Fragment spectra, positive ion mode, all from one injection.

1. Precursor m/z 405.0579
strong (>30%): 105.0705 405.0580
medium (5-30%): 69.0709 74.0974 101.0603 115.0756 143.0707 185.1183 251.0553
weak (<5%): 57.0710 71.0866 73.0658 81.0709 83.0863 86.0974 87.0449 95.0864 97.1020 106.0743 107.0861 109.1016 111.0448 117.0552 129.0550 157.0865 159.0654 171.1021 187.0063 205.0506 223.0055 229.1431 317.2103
Low-mass fragments fit 157.0865 C8H13O3+, 117.0552 C5H9O3+, 115.0756 C6H11O2+, 111.0448 C6H7O2+, 109.1016 C8H13+, 105.0705 C8H9+, 101.0603 C5H9O2+, 97.1020 C7H13+, 95.0864 C7H11+, 87.0449 C4H7O2+, 86.0974 C5H12N+, 83.0863 C6H11+. It comes off at 11.8 min.

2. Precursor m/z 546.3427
strong (>30%): 76.0402 [C2H6NO2+] 209.1330 [C16H17+] 227.1431 [C16H19O+] 319.2421 [C24H31+] 337.2526 [C24H33O+] 412.2852 [C26H38NO3+ (loss of C5H10O4)]
medium (5-30%): 73.0293 [C3H5O2+] 86.0608 [C4H8NO+] 89.0604 95.0861 [C7H11+] 105.0707 [C8H9+] 107.0860 [C8H11+] 109.1016 [C8H13+] 123.1173 [C9H15+] 135.0806 [C9H11O+] 135.1172 [C10H15+] 147.1171 [C11H15+] 157.1011 [C12H13+] 158.0814 [C7H12NO3+] 159.1169 [C12H15+] 161.1328 [C12H17+] 173.0965 [C12H13O+] 185.1330 [C14H17+] 199.1491 [C15H19+] 210.1360 211.1490 [C16H19+] 213.1274 [C15H17O+] 213.1644 [C16H21+] 225.1642 [C17H21+] 227.1778 229.1588 [C16H21O+] 241.1947 320.2464 338.2557 367.0796 413.2893
Best ion formula, uncertain: C31H48NO7+. (p = 0.76). It comes off at 11.8 min.

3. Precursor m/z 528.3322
strong (>30%): 76.0403 [C2H6NO2+] 158.0814 [C7H12NO3+] 209.1332 [C16H17+] 227.1433 [C16H19O+] 319.2422 [C24H31+] 337.2529 [C24H33O+ (loss of C7H13NO5)] 412.2846 [C26H38NO3+ (loss of C5H8O3)]
medium (5-30%): 81.0708 [C6H9+] 85.0656 [C5H9O+] 90.0558 [C3H8NO2+] 95.0864 [C7H11+] 105.0706 [C8H9+] 107.0864 [C8H11+] 109.1019 [C8H13+] 119.0857 [C9H11+] 121.1015 [C9H13+] 135.0811 [C9H11O+] 147.1171 [C11H15+] 157.1012 [C12H13+] 159.1169 [C12H15+] 185.1332 [C14H17+] 199.1482 [C15H19+] 211.1487 [C16H19+] 213.1642 [C16H21+] 225.1641 [C17H21+] 227.0843 227.1784 229.0799 241.1951 [C18H25+] 320.2456 338.2567 355.2638 [C24H35O2+ (loss of C7H11NO4)] 389.3054 [C25H41O3+ (loss of C6H5NO3)] 409.1819 413.2877 445.1960
Best ion formula, uncertain: C31H46NO6+. (p = 0.52). It comes off at 11.8 min.

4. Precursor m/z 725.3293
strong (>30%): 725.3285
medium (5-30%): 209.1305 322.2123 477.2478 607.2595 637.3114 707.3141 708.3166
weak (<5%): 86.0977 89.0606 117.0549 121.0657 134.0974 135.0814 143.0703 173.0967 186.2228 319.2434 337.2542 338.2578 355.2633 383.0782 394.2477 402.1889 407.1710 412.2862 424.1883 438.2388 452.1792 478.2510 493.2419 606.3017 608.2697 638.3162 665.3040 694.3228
Ion formula C41H50NaO10+; adduct and structure open. Another ion of the same compound would help confirm this. It comes off at 11.8 min.

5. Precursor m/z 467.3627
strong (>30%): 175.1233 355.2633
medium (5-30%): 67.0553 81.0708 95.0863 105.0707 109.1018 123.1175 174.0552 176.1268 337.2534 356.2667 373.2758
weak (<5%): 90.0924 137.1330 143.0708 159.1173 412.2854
Ranked ion formulas (unconfirmed): C30H47N2O2+, score 0.56. The first would be C30H46N2O2 as [M+H]+. Assuming C30H47N2O2+: peaks explained: 355.2633 C24H35O2+, 337.2534 C24H33O+, 175.1233 C11H15N2+, 174.0552 C10H8NO2+, 159.1173 C12H15+, 137.1330 C10H17+, 123.1175 C9H15+, 109.1018 C8H13+, 105.0707 C8H9+, 95.0863 C7H11+, 90.0924 C4H12NO+, 81.0708 C6H9+, 67.0553 C5H7+. It comes off at 11.8 min.

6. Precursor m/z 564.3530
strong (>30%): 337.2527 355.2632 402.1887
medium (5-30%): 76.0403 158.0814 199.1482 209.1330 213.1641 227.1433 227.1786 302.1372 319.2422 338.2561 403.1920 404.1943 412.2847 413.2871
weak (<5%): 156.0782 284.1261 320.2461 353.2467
Ion C31H50NO8+, likely [M+H]+ of C31H49NO8; structure open. Some main peaks are unassigned, so the spectrum may be mixed. It comes off at 11.8 min.

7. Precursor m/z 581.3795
strong (>30%): 319.2422 [C24H31+] 337.2528 412.2847 [C23H40O6+•] 413.2881
medium (5-30%): 76.0403 [C2H6NO2+] 135.0809 [C9H11O+] 158.0813 [C7H12NO3+] 209.1334 [C16H17+] 213.1644 [C16H21+] 227.1432 [C16H19O+] 320.2459 338.2561
weak (<5%): 159.1167 [C12H15+] 177.0913 [C11H13O2+] 199.1486 [C15H19+] 227.1783 414.2911
Best ion formula, uncertain: C31H53N2O8+. Another ion of the same compound would help confirm this. (p = 0.88). It comes off at 11.9 min.

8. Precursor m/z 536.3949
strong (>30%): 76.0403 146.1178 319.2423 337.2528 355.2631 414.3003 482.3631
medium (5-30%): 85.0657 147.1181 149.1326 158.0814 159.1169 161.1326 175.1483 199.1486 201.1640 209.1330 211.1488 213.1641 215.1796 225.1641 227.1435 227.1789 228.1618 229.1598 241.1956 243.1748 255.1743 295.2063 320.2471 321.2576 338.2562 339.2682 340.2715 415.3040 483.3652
Ion formula C31H54NO6+; adduct and structure open. It comes off at 11.9 min.

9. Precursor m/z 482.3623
strong (>30%): 76.0403 [C2H6NO2+] 146.1178 [C7H16NO2+] 173.0963 [C12H13O+] 227.0832 319.2425 [C24H31+ (loss of C7H17NO3)] 337.2527 [C24H33O+ (loss of C7H15NO2)] 357.2788 [C24H37O2+ (loss of C7H11NO)]
medium (5-30%): 95.0864 [C7H11+] 105.0705 [C8H9+] 107.0862 [C8H11+] 109.1019 [C8H13+] 119.0496 [C8H7O+] 131.0496 [C9H7O+] 135.0446 [C8H7O2+] 135.0809 [C9H11O+] 149.0600 [C9H9O2+] 161.0962 [C11H13O+] 167.0263 174.0998 191.1074 [C12H15O2+] 199.1486 [C15H19+] 209.1331 [C16H17+] 211.1486 [C16H19+] 213.1640 [C16H21+] 227.1434 [C16H19O+] 227.1790 228.1614 229.0800 229.1596 [C16H21O+] 279.1235 320.2464 338.2562 339.2950 340.2944 358.2821 482.3629 [C31H48NO3+ precursor]
Best ion formula, uncertain: C31H48NO3+. Another ion of the same compound would help confirm this. (p = 0.66). It comes off at 11.9 min.

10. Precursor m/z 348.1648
strong (>30%): 115.0758 [C6H11O2+] 143.0706 171.1018 [C9H15O3+ (loss of C6H11NO5)]
medium (5-30%): 73.0658 [C4H9O+] 83.0864 [C6H11+] 101.0605 [C5H9O2+] 105.0706 [C8H9+] 143.1070 [C8H15O2+] 144.0739
weak (<5%): 71.0502 [C4H7O+] 129.0551 [C6H9O3+]
Ion C15H26NO8+, likely [M+NH4]+ of C15H22O8; structure open. (p = 0.78). It comes off at 11.9 min.

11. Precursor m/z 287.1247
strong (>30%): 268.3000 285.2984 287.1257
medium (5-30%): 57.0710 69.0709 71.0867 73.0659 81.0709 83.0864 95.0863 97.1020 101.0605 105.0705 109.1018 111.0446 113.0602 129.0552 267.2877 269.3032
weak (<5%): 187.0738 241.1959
Best ion formula, uncertain: C15H20NaO4+. Some main peaks are unassigned, so the spectrum may be mixed. It comes off at 11.9 min.

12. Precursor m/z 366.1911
strong (>30%): 105.0706 [C8H9+] 129.0552 [C6H9O3+]
medium (5-30%): 100.1129 106.0739 111.0445 [C6H7O2+] 199.0969 [C10H15O4+ (loss of C9H13NO2)]
Best ion formula, uncertain: C19H28NO6+. (p = 0.55). It comes off at 11.9 min.

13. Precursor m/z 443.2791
strong (>30%): 355.2633 [C24H35O2+ (loss of C3H4O3)]
medium (5-30%): 81.0709 [C6H9+] 95.0865 [C7H11+] 105.0704 [C8H9+] 107.0862 [C8H11+] 119.0859 [C9H11+] 121.1015 [C9H13+] 133.1014 [C10H13+] 145.1013 [C11H13+] 147.1171 [C11H15+] 159.1169 [C12H15+] 161.1327 [C12H17+] 185.1329 [C14H17+] 199.1485 [C15H19+] 211.1487 [C16H19+] 213.1643 [C16H21+] 227.1437 [C16H19O+] 227.1790 241.1949 [C18H25+] 245.1539 [C16H21O2+ (loss of C11H18O3)] 247.1695 [C16H23O2+ (loss of C11H16O3)] 259.1697 [C17H23O2+ (loss of C10H16O3)] 261.1852 [C17H25O2+ (loss of C10H14O3)] 273.1856 [C18H25O2+ (loss of C9H14O3)] 319.2421 [C24H31+ (loss of C3H8O5)] 337.2523 [C24H33O+ (loss of C3H6O4)] 356.2665 370.2829
weak (<5%): 99.0447 [C5H7O2+] 100.1128 101.0604 [C5H9O2+] 109.1019 [C8H13+] 135.1179 [C10H15+] 175.1485 [C13H19+] 209.1338 [C16H17+] 215.1800 [C16H23+]
Best ion formula, uncertain: C27H39O5+. (p = 0.54). It comes off at 11.9 min.
Chance of each structure for C27H42O7 [M+H-2H2O]+: CC(=O)C(=O)OC1CCC2(C)C(C1)CC(O)C1C2CC(O)C2(C)C(C(C)CCC(=O)O)CCC12 23% | COC(=O)CCC(C)C1CCC2C3C(OC=O)CC4CC(O)CCC4(C)C3CC(OC=O)C12C 4% | not listed 73%

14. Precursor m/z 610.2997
strong (>30%): 355.2632 366.1695 407.1692 [C20H24N4NaO4+] 436.2824 580.2874
medium (5-30%): 60.0568 89.0606 115.0757 [C6H11O2+] 134.0970 [C9H12N+] 135.0810 [C9H11O+] 173.0960 [C12H13O+] 218.1389 227.1430 [C16H19O+] 245.1533 296.1501 319.2419 337.2529 [C24H33O+] 338.1472 339.1546 [C14H21N5O5+•] 357.2792 367.1752 379.1746 [C19H24N4NaO3+] 394.1611 [C30H20N+] 395.1638 395.2167 396.2228 398.1555 407.2180 408.1721 412.2838 422.2286 [C22H31N4NaO3+•] 450.2204 556.3615 579.2824 [C32H38N5NaO4+•] 581.2921 610.2981 [C33H41N5NaO5+ precursor]
Ion C33H41N5NaO5+, likely [M+Na]+ of C33H41N5O5; structure open. Another ion of the same compound would help confirm this. (p = 0.84). It comes off at 11.9 min.

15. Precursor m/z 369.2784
strong (>30%): 105.0705 [C8H9+] 369.2790 [C25H37O2+ precursor]
medium (5-30%): 81.0708 [C6H9+] 93.0705 [C7H9+] 95.0864 [C7H11+] 106.0738 107.0861 [C8H11+] 109.1018 [C8H13+] 115.0758 [C6H11O2+] 119.0860 [C9H11+] 121.1016 [C9H13+] 123.1174 [C9H15+] 131.0860 [C10H11+] 133.1017 [C10H13+] 135.1172 [C10H15+] 145.1016 [C11H13+] 147.1173 [C11H15+] 149.1330 [C11H17+] 159.1170 [C12H15+] 161.1326 [C12H17+] 173.1327 [C13H17+ (loss of C12H20O2)] 179.0859 [C14H11+ (loss of C11H26O2)] 185.1324 [C14H17+ (loss of C11H20O2)] 199.1485 [C15H19+ (loss of C10H18O2)] 209.1330 [C16H17+ (loss of C9H20O2)] 211.1486 [C16H19+ (loss of C9H18O2)] 213.1644 [C16H21+ (loss of C9H16O2)] 227.1436 [C16H19O+ (loss of C9H18O)] 227.1788 241.1956 [C18H25+ (loss of C7H12O2)] 275.2009 [C18H27O2+ (loss of C7H10)] 319.2420 [C24H31+ (loss of CH6O2)] 337.2527 [C24H33O+ (loss of CH4O)] 338.0789 353.1030 353.2471 [C24H33O2+ (loss of CH4)]
Ion C25H37O2+, likely [M+H-2H2O]+ of C25H40O4; structure open. Likely class: Steroids and steroid derivatives. (p = 0.84). It comes off at 12.0 min.

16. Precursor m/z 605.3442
strong (>30%): 84.0817 [C5H10N+]
medium (5-30%): 85.0850 112.0763 [C6H10NO+] 120.0812 [C8H10N+] 135.0811 [C9H11O+] 140.0710 [C7H10NO2+] 158.0840 [C10H10N2+•] 160.0758 [C10H10NO+] 173.0961 [C12H13O+] 197.1654 [C11H21N2O+] 225.1601 [C12H21N2O2+] 231.1497 [C14H19N2O+] 259.1442 [C15H19N2O2+] 337.1884 [C16H25N4O4+] 337.2521 414.3005
weak (<5%): 130.0657 [C9H8N+] 146.1178 [C7H16NO2+] 159.0920 [C10H11N2+] 304.1453 [C19H18N3O+] 319.2417 [C24H31+] 330.1815 [C18H24N3O3+] 428.2423
Best ion formula, uncertain: C33H45N6O5+. (p = 0.55). It comes off at 12.0 min.

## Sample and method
Source: Fusarium fujikuroi
MS platform: Q Exactive
Sample: material: culture extract; treatment: conditioned medium of R. solanacearum GMI1000 (ralsolamycin producer); medium: high-nitrogen ICI medium (60 mM NH4NO3)
Title: Fusarium
